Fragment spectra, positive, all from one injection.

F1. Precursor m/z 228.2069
69.0702 = 16 [C5H9+] / 70.0654 = 100 [C4H8N+] / 81.0706 = 15 [C6H9+] / 83.0858 = 28 [C6H11+] / 103.9687 = 14 / 110.0713 = 62 [C5H8N3+] / 210.1852 = 84
ID: Tentative composition C12H26N3O+. This scan alone may not settle the call. It comes off at 3.4 min.

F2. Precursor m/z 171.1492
55.0547 = 8 [C4H7+] / 63.8879 = 2 / 72.0446 = 58 [C3H6NO+ (C6H13N lost)] / 83.0856 = 21 [C6H11+ (C3H8N2O lost)] / 89.0710 = 100 [C3H9N2O+ (C6H10 lost)] / 89.9400 = 4 / 97.0077 = 4 / 107.9506 = 3 / 120.0237 = 2 / 130.0082 = 4 / 130.9665 = 10 / 148.0182 = 5 / 148.9772 = 30 / 171.1491 = 100 [C9H19N2O+ precursor]
ID: C9H19N2O+; most likely C9H18N2O as [M+H]+. No structure assigned. It comes off at 3.6 min.
Ranked candidates for C9H18N2O [M+H]+: 3-Cyclohexyl-1,1-dimethylurea, CN(C)C(=O)NC1CCCCC1 (50%); other (50%)

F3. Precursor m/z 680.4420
68.0967 = 7 / 70.0653 = 11 / 73.0651 = 78 [C4H9O+] / 81.0340 = 8 [C5H5O+] / 89.0597 = 100 [C4H9O2+] / 117.0911 = 82 [C6H13O2+] / 133.0860 = 52 [C6H13O3+] / 177.1119 = 14 [C8H17O4+] / 232.9876 = 7
ID: [M+NH4]+ of C30H62O15; best candidate, uncertain: CCOCCOCCOCCOCCOCCOCCOCCOCCOCCOCCOCCOCCOCCOCCO. It comes off at 3.6 min.
Ranked candidates for C30H62O15 [M+NH4]+: CCOCCOCCOCCOCCOCCOCCOCCOCCOCCOCCOCCOCCOCCOCCO (67%); other (33%)

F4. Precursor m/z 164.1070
60.9592 = 3 / 72.9374 = 5 / 72.9621 = 3 / 81.0700 = 5 [C6H9+ (C4H5NO lost)] / 83.0496 = 5 [C5H7O+ (C5H7N lost)] / 83.0604 = 3 / 91.0541 = 6 [C7H7+ (C3H7NO lost)] / 93.0698 = 7 [C7H9+ (C3H5NO lost)] / 100.0241 = 6 / 105.0701 = 5 [C8H9+ (C2H5NO lost)] / 107.0854 = 8 [C8H11+ (C2H3NO lost)] / 113.9637 = 8 / 120.0809 = 7 [C8H10N+ (C2H4O lost)] / 121.1011 = 5 [C9H13+ (HNCO lost)] / 131.9743 = 4 / 136.1116 = 6 [C9H14N+ (CO lost)] / 137.0955 = 4 [C9H13O+ (HCN lost)] / 141.0252 = 5 / 141.9787 = 5 / 147.1165 = 5 / 148.0870 = 4 / 164.1068 = 100 [C10H14NO+ precursor]
ID: Tentative composition C10H14NO+. It comes off at 3.6 min.
Ranked candidates for C10H13NO [M+H]+: 2,5-dimethyl-6,7-dihydro-3H-isoindol-1-one, CC1=CC2=C(CC1)C(=O)N(C)C2 (8%); 2,6-dimethyl-5,6-dihydro-3H-isoindol-1-one, CC1C=C2C(=O)N(C)CC2=CC1 (6%); 2,7-dimethyl-5,6-dihydro-3H-isoindol-1-one, CC1=C2C(=O)N(C)CC2=CCC1 (4%); 2,4-dimethyl-4,7-dihydro-3H-cyclopenta[c]pyridin-1-one, CC1CN(C)C(=O)C2=C1C=CC2 (4%); CC1(C)C2Cc3nocc3C1C2 (3%); other (75%)

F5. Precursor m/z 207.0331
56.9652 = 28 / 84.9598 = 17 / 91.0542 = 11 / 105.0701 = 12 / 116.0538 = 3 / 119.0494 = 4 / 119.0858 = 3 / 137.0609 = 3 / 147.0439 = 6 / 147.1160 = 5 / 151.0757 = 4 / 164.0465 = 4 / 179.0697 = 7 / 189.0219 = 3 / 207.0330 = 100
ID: Reads as calcium adduct ion (CaC9H11O3+). It comes off at 3.7 min.

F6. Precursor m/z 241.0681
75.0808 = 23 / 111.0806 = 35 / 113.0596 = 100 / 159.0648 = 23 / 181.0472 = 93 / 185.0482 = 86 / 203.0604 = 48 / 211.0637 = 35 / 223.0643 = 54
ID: Precursor loses C2H4O2 to 181.0472. Low-mass fragments fit 113.0596 C6H9O2+, 111.0806 C7H11O+, 75.0808 C4H11O+. It comes off at 3.7 min.

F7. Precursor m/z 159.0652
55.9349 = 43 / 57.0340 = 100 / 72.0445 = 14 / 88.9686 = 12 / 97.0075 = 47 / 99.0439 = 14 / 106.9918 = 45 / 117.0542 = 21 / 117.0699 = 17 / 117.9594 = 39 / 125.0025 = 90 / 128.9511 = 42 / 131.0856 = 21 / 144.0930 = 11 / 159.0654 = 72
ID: Ion formula C7H11O4+; adduct and structure open. This scan alone may not settle the call. It comes off at 3.7 min.

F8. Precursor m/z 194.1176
58.0655 = 18 [C3H8N+] / 107.0489 = 4 [C7H7O+ (C4H9NO lost)] / 135.0439 = 60 [C8H7O2+ (C3H9N lost)] / 136.0471 = 1 / 189.0432 = 2 / 194.1174 = 100 [C11H16NO2+ precursor]
ID: [M]+ of C11H16NO2; best candidate, uncertain: (4-carboxyphenyl)methyl-trimethylazanium, C[N+](C)(C)Cc1ccc(C(=O)O)cc1. It comes off at 3.7 min.
Ranked candidates for C11H16NO2 [M]+: (4-carboxyphenyl)methyl-trimethylazanium, C[N+](C)(C)Cc1ccc(C(=O)O)cc1 (57%); (3-carboxyphenyl)methyl-trimethylazanium, C[N+](C)(C)Cc1cccc(C(=O)O)c1 (6%); other (37%)

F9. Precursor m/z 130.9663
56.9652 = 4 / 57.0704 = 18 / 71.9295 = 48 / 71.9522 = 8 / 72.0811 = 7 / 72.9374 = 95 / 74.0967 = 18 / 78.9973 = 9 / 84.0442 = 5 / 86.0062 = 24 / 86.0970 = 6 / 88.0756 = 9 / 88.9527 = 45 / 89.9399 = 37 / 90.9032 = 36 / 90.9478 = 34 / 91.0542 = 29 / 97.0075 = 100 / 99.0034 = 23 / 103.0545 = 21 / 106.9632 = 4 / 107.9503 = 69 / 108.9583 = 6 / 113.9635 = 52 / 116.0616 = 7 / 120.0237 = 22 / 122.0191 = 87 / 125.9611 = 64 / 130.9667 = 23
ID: Reads as iron adduct ion (FeC2H5NO2+). It comes off at 3.7 min.

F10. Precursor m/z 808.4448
70.0655 = 4 / 84.0448 = 2 / 86.0965 = 100 [C5H12N+] / 87.1001 = 2 / 93.0513 = 2 / 120.0807 = 70 [C8H10N+] / 171.0763 = 4 / 173.1291 = 3 / 181.0607 = 5 [C8H9N2O3+] / 199.0709 = 20 [C8H11N2O4+] / 199.1807 = 9 [C11H23N2O+] / 201.1234 = 8 [C9H17N2O3+] / 217.0831 = 10 [C9H9N6O+] / 219.1334 = 4 / 227.1754 = 4 [C12H23N2O2+] / 233.1645 = 24 [C14H21N2O+] / 261.1594 = 14 [C15H21N2O2+] / 312.1561 = 18 / 330.1667 = 11 / 368.9437 = 2 / 443.2668 = 3 / 459.2215 = 4 / 477.2305 = 8 [C18H33N6O9+] / 502.1702 = 3 / 716.3235 = 2
ID: C38H62N7O12+; most likely C38H61N7O12 as [M+H]+. No structure assigned. It comes off at 3.7 min.

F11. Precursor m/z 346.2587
60.0448 = 100 [C2H6NO+] / 80.9479 = 2 / 99.0803 = 3 / 142.1229 = 3 / 155.1065 = 3 / 160.1331 = 11 [C8H18NO2+] / 173.1189 = 3 / 211.1322 = 4 / 323.1068 = 3 / 346.2591 = 18 [C18H36NO5+ precursor]
ID: Tentative composition C18H36NO5+. This scan alone may not settle the call. It comes off at 3.8 min.

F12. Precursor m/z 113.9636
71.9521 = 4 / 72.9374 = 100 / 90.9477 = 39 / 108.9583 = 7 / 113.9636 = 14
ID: Reads as iron adduct ion (FeC2H4NO+). It comes off at 3.9 min.

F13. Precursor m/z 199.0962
59.0496 = 84 [C3H7O+] / 69.0700 = 5 [C5H9+] / 74.0967 = 92 / 81.0337 = 18 [C5H5O+] / 84.9599 = 3 / 85.0651 = 6 [C5H9O+] / 91.0542 = 42 [C7H7+] / 95.0490 = 6 [C6H7O+] / 95.0857 = 4 [C7H11+] / 97.0649 = 5 [C6H9O+] / 100.0758 = 22 / 109.0285 = 20 [C6H5O2+ (C4H10O2 lost)] / 113.0593 = 6 [C6H9O2+ (C4H6O2 lost)] / 125.0028 = 7 / 125.0595 = 7 [C7H9O2+ (C3H6O2 lost)] / 139.0389 = 4 [C7H7O3+ (C3H8O lost)] / 140.0468 = 6 / 141.0546 = 65 [C7H9O3+ (C3H6O lost)] / 143.0854 = 5 / 157.1006 = 4 / 157.9373 = 4 / 176.9807 = 16 / 184.8315 = 5 / 199.0964 = 100 [C10H15O4+ precursor]
ID: C10H15O4+; most likely C10H14O4 as [M+H]+. No structure assigned. It comes off at 3.9 min.

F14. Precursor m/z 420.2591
87.0440 = 3 / 89.0597 = 86 [C4H9O2+] / 93.0698 = 17 [C7H9+] / 119.0488 = 3 / 121.0647 = 100 [C8H9O+] / 133.0859 = 44 [C6H13O3+] / 147.0804 = 8 [C10H11O+] / 165.0911 = 48 [C10H13O2+] / 177.1124 = 10 [C8H17O4+] / 209.1171 = 23 [C12H17O3+] / 403.2344 = 12
ID: [M+NH4]+ of C20H34O8, probably OCCOCCOCCOCCOCCOCCOCCOc1ccccc1. Likely class: Phenol ethers. It comes off at 4.0 min.
Ranked candidates for C20H34O8 [M+NH4]+: OCCOCCOCCOCCOCCOCCOCCOc1ccccc1 (78%); other (22%)

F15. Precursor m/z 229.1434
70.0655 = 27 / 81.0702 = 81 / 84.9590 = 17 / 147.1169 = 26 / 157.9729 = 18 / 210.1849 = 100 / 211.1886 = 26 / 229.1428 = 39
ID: Low-mass fragments fit 81.0702 C6H9+, 70.0655 C4H8N+. It comes off at 4.0 min.

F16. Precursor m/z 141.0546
53.0391 = 25 [C4H5+ (C3H4O3 lost)] / 55.0183 = 8 [C3H3O+ (C4H6O2 lost)] / 55.0547 = 9 [C4H7+ (C3H2O3 lost)] / 56.9426 = 3 / 67.0545 = 3 / 67.9352 = 8 / 71.0494 = 21 [C4H7O+ (C3H2O2 lost)] / 72.9374 = 20 / 74.0967 = 62 / 75.1000 = 5 / 81.0336 = 73 [C5H5O+ (C2H4O2 lost)] / 81.0700 = 6 / 83.0129 = 6 [C4H3O2+ (C3H6O lost)] / 83.0491 = 3 / 85.0648 = 14 [C5H9O+ (C2O2 lost)] / 90.9478 = 8 / 95.0493 = 10 [C6H7O+ (CH2O2 lost)] / 95.0855 = 2 / 98.0360 = 2 / 99.0441 = 5 [C5H7O2+ (C2H2O lost)] / 109.0284 = 100 [C6H5O2+ (CH4O lost)] / 111.0440 = 11 [C6H7O2+ (CH2O lost)] / 113.0596 = 50 [C6H9O2+ (CO lost)] / 113.9638 = 17 / 114.0890 = 5 / 118.9429 = 3 / 118.9673 = 6 / 131.9741 = 11 / 141.0546 = 71 [C7H9O3+ precursor]
ID: C7H9O3+; most likely C7H8O3 as [M+H]+. No structure assigned. It comes off at 4.0 min.

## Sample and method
Organism: Homo sapiens
Acquired on: Q Exactive
Preparation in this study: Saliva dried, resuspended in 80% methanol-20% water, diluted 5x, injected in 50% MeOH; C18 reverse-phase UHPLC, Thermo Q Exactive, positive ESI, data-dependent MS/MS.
Extract: 80% methanol
Time: 19:00 h
Material: saliva
Data set: SEED - Saliva Dataset
